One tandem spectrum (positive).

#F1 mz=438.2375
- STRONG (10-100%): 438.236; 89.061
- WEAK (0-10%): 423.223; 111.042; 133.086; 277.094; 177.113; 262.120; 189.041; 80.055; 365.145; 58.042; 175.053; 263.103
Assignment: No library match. No formula scored well. Observed at 11.8 min.

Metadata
Sample origin: Mus musculus
MS platform: 6545 Q-TOF LC/MS
Study design: Bronchoalveolar lavage fluid from mice with or without induced acute respiratory distress syndrome (ARDS) was profiled by untargeted metabolomics. ARDS mice were treated with engineered extracellular vesicles carrying IL10 or IL4, compared with LPS-only and sham groups and healthy controls.
Run details: extract: chloroform-methanol-water (1:3:1); material: bronchoalveolar lavage fluid; latitude and longitude as deposited: 40.00 N, 83.02 W; health: ARDS model; treatment: LPS-induced ARDS, no EV
Project: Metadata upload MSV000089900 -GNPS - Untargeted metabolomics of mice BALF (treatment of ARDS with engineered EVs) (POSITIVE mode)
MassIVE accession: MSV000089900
